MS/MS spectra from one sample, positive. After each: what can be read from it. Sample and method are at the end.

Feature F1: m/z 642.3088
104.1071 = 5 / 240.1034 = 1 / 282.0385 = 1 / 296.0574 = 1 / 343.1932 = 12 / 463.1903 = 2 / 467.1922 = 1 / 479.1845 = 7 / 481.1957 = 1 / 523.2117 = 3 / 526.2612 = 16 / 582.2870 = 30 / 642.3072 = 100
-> Precursor loses C2H4O2 to 582.2870. Small ions: 104.1071 C5H14NO+. No confident formula. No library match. Eluted at 78 s.

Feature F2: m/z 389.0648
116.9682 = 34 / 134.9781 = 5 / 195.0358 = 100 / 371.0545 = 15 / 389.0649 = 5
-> The ion at 195.0358 would be the monomer if this is a proton-bound dimer. Precursor loses H2O to 371.0545. No confident formula. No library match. Eluted at 76 s.

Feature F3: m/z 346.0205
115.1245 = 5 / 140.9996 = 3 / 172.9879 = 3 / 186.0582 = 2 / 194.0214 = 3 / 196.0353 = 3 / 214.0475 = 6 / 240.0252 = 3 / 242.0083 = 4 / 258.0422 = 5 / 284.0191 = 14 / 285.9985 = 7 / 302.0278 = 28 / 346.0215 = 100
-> Reads as metal adduct ion. (p = 0.65). Eluted at 59 s.

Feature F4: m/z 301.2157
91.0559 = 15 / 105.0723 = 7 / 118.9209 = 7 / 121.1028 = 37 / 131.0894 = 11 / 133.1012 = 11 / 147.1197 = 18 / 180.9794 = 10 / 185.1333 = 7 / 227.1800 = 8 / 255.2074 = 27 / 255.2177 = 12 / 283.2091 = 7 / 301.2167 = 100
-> Composition C20H29O2+; not identified further. Eluted at 111 s.

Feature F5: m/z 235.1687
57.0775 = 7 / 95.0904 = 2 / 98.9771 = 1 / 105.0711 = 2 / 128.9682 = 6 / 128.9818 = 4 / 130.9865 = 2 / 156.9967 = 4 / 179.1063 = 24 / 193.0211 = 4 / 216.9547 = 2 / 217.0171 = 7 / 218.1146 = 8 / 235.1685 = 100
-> Tentative composition C15H23O2+. This spectrum alone may not be enough to confirm it. Eluted at 66 s.

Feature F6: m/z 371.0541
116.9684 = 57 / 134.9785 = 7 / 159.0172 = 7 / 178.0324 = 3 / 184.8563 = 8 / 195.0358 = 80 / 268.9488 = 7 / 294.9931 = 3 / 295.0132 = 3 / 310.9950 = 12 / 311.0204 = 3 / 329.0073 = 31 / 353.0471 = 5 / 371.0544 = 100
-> Reads as metal adduct ion. (p = 0.78). Eluted at 76 s.

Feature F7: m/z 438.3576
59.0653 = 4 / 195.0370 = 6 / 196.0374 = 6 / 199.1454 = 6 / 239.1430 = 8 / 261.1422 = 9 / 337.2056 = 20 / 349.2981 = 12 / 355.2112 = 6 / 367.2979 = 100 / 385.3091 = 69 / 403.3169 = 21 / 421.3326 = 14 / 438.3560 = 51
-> Composition C26H48NO4+; not identified further. Eluted at 65 s.

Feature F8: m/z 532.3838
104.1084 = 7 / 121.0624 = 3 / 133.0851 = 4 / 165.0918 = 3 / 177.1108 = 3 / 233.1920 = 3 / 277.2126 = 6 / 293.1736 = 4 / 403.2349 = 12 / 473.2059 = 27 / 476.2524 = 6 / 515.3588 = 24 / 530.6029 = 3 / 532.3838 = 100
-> Composition C28H54NO8+; not identified further. This scan alone may not settle the call. Eluted at 72 s.

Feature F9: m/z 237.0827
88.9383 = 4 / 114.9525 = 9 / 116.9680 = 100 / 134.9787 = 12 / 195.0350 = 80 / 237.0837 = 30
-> Probably not a sample metabolite as such: calcium adduct ion, CaC8H21O3S+. (p = 0.93). Eluted at 61 s.

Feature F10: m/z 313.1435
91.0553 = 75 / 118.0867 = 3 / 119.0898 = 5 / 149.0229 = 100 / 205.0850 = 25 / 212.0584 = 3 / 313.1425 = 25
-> [M+H]+ of C19H20O4; probably Benzyl butyl phthalate, CCCCOC(=O)c1ccccc1C(=O)OCc1ccccc1 or a near isomer. Likely class: Benzene and substituted derivatives. This scan alone may not settle the call. (p = 0.80). Eluted at 67 s.
Candidates for C19H20O4 [M+H]+, with the chance of each: Benzyl butyl phthalate, CCCCOC(=O)c1ccccc1C(=O)OCc1ccccc1 80% | none of these 20%
Annotated peaks: 91.0553 C7H7+ | 149.0229 C8H5O3+ (C11H16O lost) | 313.1425 precursor

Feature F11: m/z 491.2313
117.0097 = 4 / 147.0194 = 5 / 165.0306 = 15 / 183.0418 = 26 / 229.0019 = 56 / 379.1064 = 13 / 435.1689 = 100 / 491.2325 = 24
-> Tentative composition C23H41O7P2+. Likely class: Benzene and substituted derivatives. (p = 0.59). Eluted at 114 s.
Annotated peaks: 165.0306 C5H10O4P+ | 229.0019 C5H11O6P2+ | 379.1064 C15H25O7P2+ (C8H16 lost) | 435.1689 C19H33O7P2+ (C4H8 lost) | 491.2325 precursor

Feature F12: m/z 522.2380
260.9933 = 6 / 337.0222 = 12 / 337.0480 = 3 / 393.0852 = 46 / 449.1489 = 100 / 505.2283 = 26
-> Tentative formulas, best first: C23H40NO10S+ 0.45. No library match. Eluted at 60 s.

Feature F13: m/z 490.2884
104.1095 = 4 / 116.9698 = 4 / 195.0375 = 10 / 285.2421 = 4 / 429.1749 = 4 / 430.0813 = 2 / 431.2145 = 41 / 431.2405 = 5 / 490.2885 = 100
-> Tentative composition C22H46NNaO7P+. Eluted at 72 s.

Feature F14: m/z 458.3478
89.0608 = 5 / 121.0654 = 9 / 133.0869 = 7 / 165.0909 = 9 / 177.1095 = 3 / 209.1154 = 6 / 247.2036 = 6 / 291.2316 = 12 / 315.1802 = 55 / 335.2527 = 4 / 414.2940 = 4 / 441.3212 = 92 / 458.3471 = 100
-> [M+NH4]+ of C25H44O6; a weak lead is CCCCCCC(C)(C)c1ccc(OCCOCCOCCOCCOCCO)cc1 or something close to it. Likely class: Benzene and substituted derivatives. This scan alone may not settle the call. (p = 0.52). Eluted at 96 s.
Candidates for C25H44O6 [M+NH4]+, with the chance of each: CCCCCCC(C)(C)c1ccc(OCCOCCOCCOCCOCCO)cc1 36% | CCCCCCCCCc1ccc(OCCOCCOCCOCCOCCO)cc1 10% | CCC(C)CCC(CC)c1ccc(OCCOCCOCCOCCOCCO)cc1 3% | none of these 51%
Annotated peaks: 121.0654 C8H9O+ | 165.0909 C10H13O2+ | 315.1802 C16H27O6+ (C9H21N lost) | 441.3212 C25H45O6+ (NH3 lost) | 458.3471 precursor

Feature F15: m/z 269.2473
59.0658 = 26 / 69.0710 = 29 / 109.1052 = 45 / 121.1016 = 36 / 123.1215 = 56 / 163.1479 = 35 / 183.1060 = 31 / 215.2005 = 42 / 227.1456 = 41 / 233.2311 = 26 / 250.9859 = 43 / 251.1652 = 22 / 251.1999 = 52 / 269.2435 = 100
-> No confident formula. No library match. Eluted at 68 s.

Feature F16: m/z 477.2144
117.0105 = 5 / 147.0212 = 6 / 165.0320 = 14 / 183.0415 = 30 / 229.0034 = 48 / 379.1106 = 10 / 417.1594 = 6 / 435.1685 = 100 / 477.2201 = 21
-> Tentative composition C22H39O7P2+. Likely class: Benzene and substituted derivatives. (p = 0.74). Eluted at 104 s.
Annotated peaks: 147.0212 C5H8O3P+ | 165.0320 C5H10O4P+ | 229.0034 C5H11O6P2+ | 417.1594 C19H31O6P2+ (C3H8O lost) | 435.1685 C19H33O7P2+ (C3H6 lost) | 477.2201 precursor

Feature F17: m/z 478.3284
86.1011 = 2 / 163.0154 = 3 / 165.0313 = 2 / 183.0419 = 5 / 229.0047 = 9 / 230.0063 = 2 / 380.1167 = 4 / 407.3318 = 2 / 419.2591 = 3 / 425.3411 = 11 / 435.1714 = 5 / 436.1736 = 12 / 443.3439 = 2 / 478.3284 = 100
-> Tentative composition C24H49NO6P+. This scan alone may not settle the call. Eluted at 101 s.

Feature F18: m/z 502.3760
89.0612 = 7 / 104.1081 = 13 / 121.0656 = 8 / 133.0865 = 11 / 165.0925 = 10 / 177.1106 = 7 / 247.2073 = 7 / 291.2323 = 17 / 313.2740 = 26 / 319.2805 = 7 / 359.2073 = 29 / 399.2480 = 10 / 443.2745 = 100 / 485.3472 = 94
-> Tentative composition C27H52NO7+. (p = 0.89). Eluted at 97 s.
Annotated peaks: 121.0656 C8H9O+ | 313.2740 C19H37O3+ (C8H15NO4 lost) | 359.2073 C18H31O7+ (C9H21N lost) | 485.3472 C27H49O7+ (NH3 lost)

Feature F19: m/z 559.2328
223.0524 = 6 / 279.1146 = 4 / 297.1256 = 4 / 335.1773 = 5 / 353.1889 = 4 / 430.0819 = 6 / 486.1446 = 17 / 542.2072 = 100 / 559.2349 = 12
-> Precursor loses NH3 to 542.2072. Tentative formulas, best first: C25H39N2O10S+ 0.44; C32H32N4NaO4+ 0.18. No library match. Eluted at 93 s.

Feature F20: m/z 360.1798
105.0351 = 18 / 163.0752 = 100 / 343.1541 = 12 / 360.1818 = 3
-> [M+NH4]+ of C20H22O5; a weak lead is Di(propylene glycol) dibenzoate, CC(COCC(C)OC(=O)c1ccccc1)OC(=O)c1ccccc1 or something close to it. (p = 0.58). Eluted at 64 s.
Candidates for C20H22O5 [M+NH4]+, with the chance of each: Di(propylene glycol) dibenzoate, CC(COCC(C)OC(=O)c1ccccc1)OC(=O)c1ccccc1 40% | 3-(3-benzoyloxypropoxy)propyl benzoate, O=C(OCCCOCCCOC(=O)c1ccccc1)c1ccccc1 8% | 2-(2-benzoyloxypropoxy)propyl benzoate, CC(COC(=O)c1ccccc1)OCC(C)OC(=O)c1ccccc1 4% | 2-(1-benzoyloxypropan-2-yloxy)propyl benzoate, CC(COC(=O)c1ccccc1)OC(C)COC(=O)c1ccccc1 3% | none of these 45%
Annotated peaks: 163.0752 C10H11O2+ (C10H15NO3 lost) | 343.1541 C20H23O5+ (NH3 lost) | 360.1818 precursor

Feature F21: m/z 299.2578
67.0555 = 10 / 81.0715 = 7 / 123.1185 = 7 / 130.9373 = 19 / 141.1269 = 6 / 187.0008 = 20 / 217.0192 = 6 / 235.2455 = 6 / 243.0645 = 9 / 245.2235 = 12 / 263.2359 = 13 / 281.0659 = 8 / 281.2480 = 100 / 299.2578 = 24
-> Likely formula C18H34O3 ([M+H]+, ion C18H35O3+). This scan alone may not settle the call. (p = 0.84). Eluted at 66 s.
Candidates, with the chance of each: 10-Oxooctadecanoic acid, CCCCCCCCC(=O)CCCCCCCCC(=O)O as [M+H]+ 6% | 12-Oxooctadecanoic acid, CCCCCCC(=O)CCCCCCCCCCC(=O)O as [M+H]+ 3% | 9,10-Dihydroxystearic acid, CCCCCCCCC(O)C(O)CCCCCCCC(=O)O as [M+H-H2O]+ 3% | none of these 88%
Annotated peaks: 141.1269 C9H17O+ (C9H18O2 lost) | 281.2480 C18H33O2+ (H2O lost) | 299.2578 precursor

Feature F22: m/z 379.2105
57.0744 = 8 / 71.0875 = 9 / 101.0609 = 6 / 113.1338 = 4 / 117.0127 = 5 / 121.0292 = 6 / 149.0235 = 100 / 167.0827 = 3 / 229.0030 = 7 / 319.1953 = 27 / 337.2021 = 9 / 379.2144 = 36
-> Tentative formulas, best first: C21H31O6+ 0.09. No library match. Eluted at 113 s.

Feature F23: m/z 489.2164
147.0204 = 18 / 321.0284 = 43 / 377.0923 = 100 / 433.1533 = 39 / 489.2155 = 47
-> Tentative composition C23H39O7P2+. This ion alone may not settle the call. (p = 0.79). Eluted at 131 s.
Annotated peaks: 147.0204 C5H8O3P+ | 321.0284 C11H15O7P2+ (C12H24 lost) | 377.0923 C15H23O7P2+ (C8H16 lost) | 433.1533 C19H31O7P2+ (C4H8 lost) | 489.2155 precursor

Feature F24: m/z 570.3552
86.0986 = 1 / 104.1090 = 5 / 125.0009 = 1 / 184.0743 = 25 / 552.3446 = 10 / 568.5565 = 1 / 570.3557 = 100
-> Likely the lipid LPC 22:5 (C30H52NO7P, [M+H]+). This scan alone may not settle the call. (p = 0.82). Eluted at 100 s.
Annotated peaks: 125.0009 C2H6O4P+ | 184.0743 C5H15NO4P+ | 552.3446 C30H51NO6P+ (H2O lost) | 570.3557 precursor

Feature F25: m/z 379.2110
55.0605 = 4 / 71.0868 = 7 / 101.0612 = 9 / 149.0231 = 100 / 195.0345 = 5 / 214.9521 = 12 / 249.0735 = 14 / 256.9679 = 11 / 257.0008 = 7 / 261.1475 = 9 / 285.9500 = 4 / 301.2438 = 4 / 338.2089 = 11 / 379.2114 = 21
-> Tentative composition C21H31O6+. Likely class: Benzene and substituted derivatives. (p = 0.59). Eluted at 69 s.
Annotated peaks: 149.0231 C8H5O3+ | 261.1475 C16H21O3+ (C5H10O3 lost) | 338.2089 C19H30O5+• | 379.2114 precursor

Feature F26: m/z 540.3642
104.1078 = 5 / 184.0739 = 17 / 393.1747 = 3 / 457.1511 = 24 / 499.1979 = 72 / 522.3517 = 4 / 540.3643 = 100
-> Composition C26H55NO8P+; not identified further. This scan alone may not settle the call. Eluted at 112 s.

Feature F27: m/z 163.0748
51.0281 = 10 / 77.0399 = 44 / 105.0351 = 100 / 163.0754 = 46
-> Tentative composition C10H11O2+. This scan alone may not settle the call. Some main peaks are unassigned, so the spectrum may be mixed. Eluted at 61 s.

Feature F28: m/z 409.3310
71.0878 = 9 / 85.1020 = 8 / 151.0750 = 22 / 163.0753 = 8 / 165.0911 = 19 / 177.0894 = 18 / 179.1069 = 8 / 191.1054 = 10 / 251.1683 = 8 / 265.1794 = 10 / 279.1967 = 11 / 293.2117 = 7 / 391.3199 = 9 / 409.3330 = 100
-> Tentative composition C25H45O4+. This scan alone may not settle the call. (p = 0.78). Eluted at 123 s.
Annotated peaks: 85.1020 C6H13+ | 151.0750 C9H11O2+ | 163.0753 C10H11O2+ | 165.0911 C10H13O2+ | 179.1069 C11H15O2+ | 265.1794 C16H25O3+ (C9H20O lost) | 279.1967 C17H27O3+ (C8H18O lost) | 293.2117 C18H29O3+ (C7H16O lost) | 391.3199 C25H43O3+ (H2O lost) | 409.3330 precursor

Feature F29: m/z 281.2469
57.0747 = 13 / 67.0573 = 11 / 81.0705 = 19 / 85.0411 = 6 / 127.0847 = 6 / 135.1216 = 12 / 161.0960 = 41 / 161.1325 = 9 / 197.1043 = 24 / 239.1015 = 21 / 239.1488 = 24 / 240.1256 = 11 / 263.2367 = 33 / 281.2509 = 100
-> Precursor loses H2O to 263.2367. Small ions: 81.0705 C6H9+. No confident formula. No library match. Eluted at 63 s.

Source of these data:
Study organism: Homo sapiens/Rattus norvegicus
Study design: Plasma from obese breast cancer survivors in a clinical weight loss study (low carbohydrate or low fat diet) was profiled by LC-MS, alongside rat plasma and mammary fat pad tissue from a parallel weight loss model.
Sample: method: QTOF positive mode
Study: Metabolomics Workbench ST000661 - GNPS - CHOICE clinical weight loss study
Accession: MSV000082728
